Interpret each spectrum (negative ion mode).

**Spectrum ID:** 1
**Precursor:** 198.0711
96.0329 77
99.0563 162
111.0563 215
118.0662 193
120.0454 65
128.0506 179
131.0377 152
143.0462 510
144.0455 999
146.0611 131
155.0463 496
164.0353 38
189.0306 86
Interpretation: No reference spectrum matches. No confident formula. Fragments with one fitting formula: 118.0662 C8H8N-, 111.0563 C5H7N2O-, 99.0563 C4H7N2O-.

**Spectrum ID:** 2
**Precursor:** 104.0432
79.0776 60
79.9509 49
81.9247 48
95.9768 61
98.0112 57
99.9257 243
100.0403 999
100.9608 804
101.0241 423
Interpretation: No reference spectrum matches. No confident formula.

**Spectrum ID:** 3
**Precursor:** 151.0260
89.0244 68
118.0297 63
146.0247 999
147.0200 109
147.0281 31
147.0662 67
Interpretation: Ion formula probably C5H3N4O2-. Much of the strong signal is not assigned to this ion.

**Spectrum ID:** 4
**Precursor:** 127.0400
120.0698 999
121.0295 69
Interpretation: Ion formula probably C6H7O3-. Much of the strong signal is not assigned to this ion.

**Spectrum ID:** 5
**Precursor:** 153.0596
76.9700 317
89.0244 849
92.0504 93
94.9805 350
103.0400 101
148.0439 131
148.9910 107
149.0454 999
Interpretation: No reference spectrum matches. No confident formula. Fragments with one fitting formula: 92.0504 C6H6N-.

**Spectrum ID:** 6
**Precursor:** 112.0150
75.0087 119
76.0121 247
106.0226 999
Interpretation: C3H2N3O2-; most likely C3H3N3O2 as [M-H]-. No structure assigned. Much of the strong signal is not assigned to this ion.

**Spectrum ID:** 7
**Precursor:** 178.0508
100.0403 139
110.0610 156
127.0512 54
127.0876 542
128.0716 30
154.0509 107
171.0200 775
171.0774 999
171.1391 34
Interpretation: Ion formula probably C9H8NO3-. Much of the strong signal is not assigned to this ion.

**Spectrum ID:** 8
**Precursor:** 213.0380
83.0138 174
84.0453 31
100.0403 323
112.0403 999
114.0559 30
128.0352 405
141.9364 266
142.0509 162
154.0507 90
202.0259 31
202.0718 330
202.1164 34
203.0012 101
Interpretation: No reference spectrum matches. No confident formula. Fragments with one fitting formula: 83.0138 C4H3O2-.

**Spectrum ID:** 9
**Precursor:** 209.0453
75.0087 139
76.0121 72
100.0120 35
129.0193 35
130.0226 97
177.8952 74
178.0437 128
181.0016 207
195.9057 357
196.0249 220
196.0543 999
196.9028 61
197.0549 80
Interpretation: Ion formula probably C10H9O5-. Much of the strong signal is not assigned to this ion.

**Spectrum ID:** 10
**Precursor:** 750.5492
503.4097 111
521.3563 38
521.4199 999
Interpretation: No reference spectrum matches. Tentative formulas, best first: C43H76NO9- 0.44.

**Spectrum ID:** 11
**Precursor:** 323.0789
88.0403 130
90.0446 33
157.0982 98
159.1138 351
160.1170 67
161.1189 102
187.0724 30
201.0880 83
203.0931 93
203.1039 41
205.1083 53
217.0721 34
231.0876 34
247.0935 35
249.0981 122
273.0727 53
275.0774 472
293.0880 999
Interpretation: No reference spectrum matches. No confident formula. Fragments with one fitting formula: 88.0403 C3H6NO2-.

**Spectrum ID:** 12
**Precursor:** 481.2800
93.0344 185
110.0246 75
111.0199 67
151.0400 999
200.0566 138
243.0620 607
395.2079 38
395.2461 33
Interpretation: Ion formula probably C26H41O8-. Confidence 0.70.
Fragment ions: m/z 93.0344 C6H5O-; m/z 151.0400 C8H7O3-

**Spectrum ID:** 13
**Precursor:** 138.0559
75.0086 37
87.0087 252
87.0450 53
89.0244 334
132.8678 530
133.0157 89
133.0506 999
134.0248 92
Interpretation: Ion formula probably C7H8NO2-. Much of the strong signal is not assigned to this ion.

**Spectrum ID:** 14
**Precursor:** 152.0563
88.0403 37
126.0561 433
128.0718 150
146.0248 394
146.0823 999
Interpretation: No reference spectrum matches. No confident formula.

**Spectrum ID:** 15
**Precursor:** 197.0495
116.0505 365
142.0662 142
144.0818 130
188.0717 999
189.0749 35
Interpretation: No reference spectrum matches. No confident formula. Fragments with one fitting formula: 116.0505 C8H6N-.
